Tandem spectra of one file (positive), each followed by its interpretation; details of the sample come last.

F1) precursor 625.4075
81.070 1 C6H9+
91.055 1 C7H7+
315.193 2 C18H28NaO3+
317.209 3 C18H30NaO3+
318.210 1
331.187 1
333.203 2
527.339 1 C32H47O6+ loss of C4H11NaO
607.394 3
625.407 100 C36H58NaO7+ precursor
Annotation: Tentative composition C36H58NaO7+. CE 27.5.

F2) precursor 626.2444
85.029 45 C4H5O2+
97.029 22 C5H5O2+
105.019 23 C3H5O4+
127.039 32 C6H7O3+
133.065 37 C9H9O+
135.044 100 C8H7O2+
137.060 76 C8H9O2+
161.060 22 C10H9O2+
163.075 30 C10H11O2+
325.143 73 C20H21O4+
Annotation: Tentative composition C29H40NO14+. CE 27.5.

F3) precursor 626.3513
86.061 2 C4H8NO+
86.097 2 C5H12N+
300.142 19 C12H23NNaO6+
350.231 2 C18H33NNaO4+
398.215 2 C18H33NNaO7+
414.210 13 C18H33NNaO8+
424.303 2 C22H43NNaO5+
446.288 2 C24H41NNaO5+
512.284 16 C24H43NNaO9+
626.351 100 C30H53NNaO11+ precursor
Annotation: Tentative composition C30H53NNaO11+. CE 27.5.

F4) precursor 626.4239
70.066 41 C4H8N+
86.097 100 C5H12N+
115.087 46 C5H11N2O+
157.134 14 C8H17N2O+
185.129 12 C9H17N2O2+
199.180 16 C11H23N2O+
216.134 11 C9H18N3O3+
227.175 15 C12H23N2O2+
608.412 10 C30H54N7O6+ loss of H2O
626.424 83 C30H56N7O7+ precursor
Annotation: Likely formula C30H55N7O7 ([M+H]+, ion C30H56N7O7+). CE 27.5.

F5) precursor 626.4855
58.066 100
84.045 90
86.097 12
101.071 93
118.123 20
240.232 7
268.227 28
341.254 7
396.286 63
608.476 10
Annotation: Neutral losses: H2O to 608.476. By mass alone: 118.123 C6H16NO+, 101.071 C4H9N2O+. No confident formula. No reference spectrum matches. CE 27.5.

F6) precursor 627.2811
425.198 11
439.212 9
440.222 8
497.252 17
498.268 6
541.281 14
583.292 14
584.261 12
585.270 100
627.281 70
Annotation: Neutral losses: C2H2O to 585.270, CO2 to 583.292, C3H2O3 to 541.281. No confident formula. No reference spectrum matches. CE 27.5.

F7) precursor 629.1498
81.034 6 C5H5O+
85.029 7 C4H5O2+
120.081 7
277.086 15 C18H13O3+
305.081 15 C19H13O4+
333.075 19 C20H13O5+
337.107 8 C20H17O5+
351.086 11 C20H15O6+
363.086 15 C21H15O6+
381.096 100 C21H17O7+
Annotation: Likely formula C30H28O15 ([M+H]+, ion C30H29O15+). CE 27.5.

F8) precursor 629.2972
103.055 6 C8H7+
120.081 100 C8H10N+
162.091 5 C10H12NO+
189.091 7 C12H13O2+
202.123 11 C13H16NO+
231.102 7 C14H15O3+
248.128 10 C14H18NO3+
301.155 6 C17H21N2O3+
395.197 9 C23H27N2O4+
440.218 13 C24H30N3O5+
Annotation: Likely formula C35H40N4O7 ([M+H]+, ion C35H41N4O7+). CE 27.5.

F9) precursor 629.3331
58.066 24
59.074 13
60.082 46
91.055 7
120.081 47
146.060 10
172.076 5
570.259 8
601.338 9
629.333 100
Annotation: Neutral losses: CO to 601.338, C3H9N to 570.259. By mass alone: 120.081 C8H10N+, 91.055 C7H7+. Often a marker: 120.081 (phenylalanine immonium), 91.055 (benzyl or tropylium); isomers are possible. No confident formula. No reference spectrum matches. CE 27.5.

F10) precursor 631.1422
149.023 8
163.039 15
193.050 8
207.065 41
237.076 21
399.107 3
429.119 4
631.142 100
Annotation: Candidate ion formulas, none certain: C31H28NaO13+, score 0.64. If right, neutral C31H28O13, [M+Na]+. Under C31H28NaO13+: fragments: 429.119 C22H21O9+, 399.107 C19H20NaO8+, 237.076 C12H13O5+, 207.065 C11H11O4+, 193.050 C10H9O4+, 163.039 C9H7O3+, 149.023 C8H5O3+. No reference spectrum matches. CE 27.5.

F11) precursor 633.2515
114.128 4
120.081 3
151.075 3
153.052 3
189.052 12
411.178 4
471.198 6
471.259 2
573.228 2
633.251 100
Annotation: Neutral losses: C6H10O5 to 471.198. By mass alone: 120.081 C8H10N+, 114.128 C7H16N+. Often a marker: 120.081 (phenylalanine immonium); isomers are possible. No confident formula. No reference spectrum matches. CE 27.5.

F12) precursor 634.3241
70.066 100 C4H8N+
86.097 19 C5H12N+
105.034 15 C7H5O+
115.087 13 C5H11N2O+
116.071 25 C5H10NO2+
236.107 29 C16H14NO+
379.166 9 C22H23N2O4+
521.239 5 C28H33N4O6+
616.313 58 C34H42N5O6+ loss of H2O
634.324 14 C34H44N5O7+ precursor
Annotation: Tentative composition C34H44N5O7+. CE 27.5.

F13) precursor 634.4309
67.055 32 C5H7+
79.055 34 C6H7+
81.071 57 C6H9+
91.055 28 C7H7+
93.070 31 C7H9+
105.070 24 C8H9+
107.086 19 C8H11+
119.086 26 C9H11+
273.185 38 C18H25O2+
291.195 100 C18H27O3+
Annotation: Likely formula C36H56O8 ([M+NH4]+, ion C36H60NO8+). CE 27.5.

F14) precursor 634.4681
67.055 39 C5H7+
79.055 49 C6H7+
81.071 76 C6H9+
85.029 69 C4H5O2+
91.055 36 C7H7+
93.070 44 C7H9+
95.086 34 C7H11+
193.122 41 C12H17O2+
289.180 100 C18H25O3+
321.206 81 C19H29O4+
Annotation: Tentative composition C37H64NO7+. CE 27.5.

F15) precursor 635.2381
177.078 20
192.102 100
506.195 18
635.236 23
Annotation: Neutral losses: C5H7NO3 to 506.195. Candidate ion formulas, none certain: C29H39N4O10S+, score 0.19. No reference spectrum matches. CE 27.5.

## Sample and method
Source given for the study: Rostellularia procumbens
Mass spectrometer: Q Exactive
Dataset: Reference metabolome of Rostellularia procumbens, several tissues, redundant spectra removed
